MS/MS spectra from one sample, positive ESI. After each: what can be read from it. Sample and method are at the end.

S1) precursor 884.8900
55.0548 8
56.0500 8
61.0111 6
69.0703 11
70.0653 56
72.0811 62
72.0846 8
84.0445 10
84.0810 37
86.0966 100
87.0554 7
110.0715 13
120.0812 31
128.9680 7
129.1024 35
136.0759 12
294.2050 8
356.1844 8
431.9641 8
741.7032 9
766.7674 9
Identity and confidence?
Low-mass fragments fit 136.0759 C8H10NO+, 120.0812 C8H10N+, 110.0715 C5H8N3+, 87.0554 C3H7N2O+, 86.0966 C5H12N+, 84.0810 C5H10N+, 84.0445 C4H6NO+, 72.0811 C4H10N+, 70.0653 C4H8N+, 69.0703 C5H9+, 56.0500 C3H6N+, 55.0548 C4H7+. Often a marker: 120.0812 (phenylalanine immonium), 86.0966 (leucine or isoleucine immonium), 84.0810 (lysine or pipecolate immonium); isomers are possible. RT 5.6 min.

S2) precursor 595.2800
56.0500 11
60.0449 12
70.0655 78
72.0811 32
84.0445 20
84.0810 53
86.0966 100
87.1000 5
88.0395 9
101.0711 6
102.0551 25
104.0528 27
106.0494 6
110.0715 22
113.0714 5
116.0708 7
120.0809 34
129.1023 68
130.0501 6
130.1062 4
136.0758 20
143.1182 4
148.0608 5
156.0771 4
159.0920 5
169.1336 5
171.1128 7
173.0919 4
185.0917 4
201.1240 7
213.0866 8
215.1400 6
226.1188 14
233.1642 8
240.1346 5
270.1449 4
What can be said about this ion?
Low-mass fragments fit 171.1128 C8H15N2O2+, 169.1336 C9H17N2O+, 136.0758 C8H10NO+, 130.0501 C5H8NO3+, 120.0809 C8H10N+, 116.0708 C5H10NO2+, 110.0715 C5H8N3+, 106.0494 C3H8NO3+, 102.0551 C4H8NO2+, 101.0711 C4H9N2O+, 88.0395 C3H6NO2+, 86.0966 C5H12N+, 84.0810 C5H10N+, 84.0445 C4H6NO+, 72.0811 C4H10N+, 70.0655 C4H8N+, 60.0449 C2H6NO+, 56.0500 C3H6N+. Often a marker: 136.0758 (tyrosine immonium), 120.0809 (phenylalanine immonium), 110.0715 (histidine immonium); isomers are possible. Tentative formulas, best first: C28H43N4O8S+ 0.16. RT 2.9 min.

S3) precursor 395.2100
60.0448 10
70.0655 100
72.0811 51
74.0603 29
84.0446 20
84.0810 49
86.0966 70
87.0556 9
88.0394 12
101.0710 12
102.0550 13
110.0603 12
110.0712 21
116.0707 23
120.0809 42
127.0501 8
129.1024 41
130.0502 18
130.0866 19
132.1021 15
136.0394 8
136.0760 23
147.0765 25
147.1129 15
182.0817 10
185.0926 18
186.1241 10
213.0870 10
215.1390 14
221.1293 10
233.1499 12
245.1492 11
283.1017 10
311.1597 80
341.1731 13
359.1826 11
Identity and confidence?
Low-mass fragments fit 147.1129 C6H15N2O2+, 147.0765 C5H11N2O3+, 136.0760 C8H10NO+, 132.1021 C6H14NO2+, 130.0866 C6H12NO2+, 130.0502 C5H8NO3+, 127.0501 C5H7N2O2+, 120.0809 C8H10N+, 116.0707 C5H10NO2+, 110.0712 C5H8N3+, 110.0603 C6H8NO+, 102.0550 C4H8NO2+, 101.0710 C4H9N2O+, 88.0394 C3H6NO2+, 87.0556 C3H7N2O+, 86.0966 C5H12N+, 84.0810 C5H10N+, 84.0446 C4H6NO+, 74.0603 C3H8NO+, 72.0811 C4H10N+, 70.0655 C4H8N+, 60.0448 C2H6NO+. Often a marker: 136.0760 (tyrosine immonium), 120.0809 (phenylalanine immonium), 110.0712 (histidine immonium); isomers are possible. RT 0.6 min.

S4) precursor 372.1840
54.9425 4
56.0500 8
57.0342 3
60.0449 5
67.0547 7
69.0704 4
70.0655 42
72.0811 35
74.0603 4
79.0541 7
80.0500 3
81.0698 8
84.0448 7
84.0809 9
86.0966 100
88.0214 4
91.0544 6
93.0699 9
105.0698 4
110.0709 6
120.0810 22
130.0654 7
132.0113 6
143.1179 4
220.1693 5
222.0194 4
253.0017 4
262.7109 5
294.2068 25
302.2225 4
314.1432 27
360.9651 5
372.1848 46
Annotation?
Tentative formulas, best first: C18H30NO5S+ 0.81; C21H27ClN3O+ 0.13. Under C18H30NO5S+: fragment formulas: 314.1432 C15H24NO4S+, 294.2068 C17H28NO3+, 220.1693 C14H22NO+, 132.0113 C4H6NO2S+, 130.0654 C9H8N+, 120.0810 C8H10N+, 93.0699 C7H9+, 91.0544 C7H7+, 88.0214 C3H6NS+, 86.0966 C5H12N+, 84.0809 C5H10N+, 84.0448 C4H6NO+, 81.0698 C6H9+, 79.0541 C6H7+, 74.0603 C3H8NO+, 72.0811 C4H10N+, 70.0655 C4H8N+, 69.0704 C5H9+, 67.0547 C5H7+, 60.0449 C2H6NO+, 56.0500 C3H6N+. RT 3.5 min.

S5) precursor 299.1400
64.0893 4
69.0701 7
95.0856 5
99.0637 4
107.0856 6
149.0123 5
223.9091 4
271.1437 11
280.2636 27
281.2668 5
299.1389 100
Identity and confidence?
Ion formula probably C17H19N2O3+. A better scan would help confirm this. RT 5.4 min.

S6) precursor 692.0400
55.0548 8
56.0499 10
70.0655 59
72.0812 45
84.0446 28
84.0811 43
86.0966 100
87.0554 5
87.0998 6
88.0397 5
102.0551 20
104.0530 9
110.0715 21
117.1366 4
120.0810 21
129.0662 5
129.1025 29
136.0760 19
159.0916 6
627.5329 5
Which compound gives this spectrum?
Low-mass fragments fit 159.0916 C10H11N2+, 136.0760 C8H10NO+, 129.0662 C5H9N2O2+, 120.0810 C8H10N+, 110.0715 C5H8N3+, 102.0551 C4H8NO2+, 87.0554 C3H7N2O+, 86.0966 C5H12N+, 84.0811 C5H10N+, 84.0446 C4H6NO+, 72.0812 C4H10N+, 70.0655 C4H8N+, 56.0499 C3H6N+, 55.0548 C4H7+. Often a marker: 136.0760 (tyrosine immonium), 120.0810 (phenylalanine immonium), 110.0715 (histidine immonium); isomers are possible. RT 4.6 min.

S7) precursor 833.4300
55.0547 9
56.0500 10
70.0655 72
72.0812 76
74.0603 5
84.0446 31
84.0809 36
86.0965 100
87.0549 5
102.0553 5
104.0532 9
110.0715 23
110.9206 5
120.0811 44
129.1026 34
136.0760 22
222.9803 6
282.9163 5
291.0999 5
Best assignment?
Low-mass fragments fit 136.0760 C8H10NO+, 120.0811 C8H10N+, 110.0715 C5H8N3+, 102.0553 C4H8NO2+, 87.0549 C3H7N2O+, 86.0965 C5H12N+, 84.0809 C5H10N+, 84.0446 C4H6NO+, 74.0603 C3H8NO+, 72.0812 C4H10N+, 70.0655 C4H8N+, 56.0500 C3H6N+, 55.0547 C4H7+. Often a marker: 136.0760 (tyrosine immonium), 120.0811 (phenylalanine immonium), 110.0715 (histidine immonium); isomers are possible. RT 5.6 min.

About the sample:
Sample origin: Mus musculus
Mass spectrometer: Q Exactive
Method: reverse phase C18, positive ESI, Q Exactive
Extract: methanol-water (1:1)
Title: ABX 3D Mouse Plates 1-16
Keywords: 3DMouse
Accession: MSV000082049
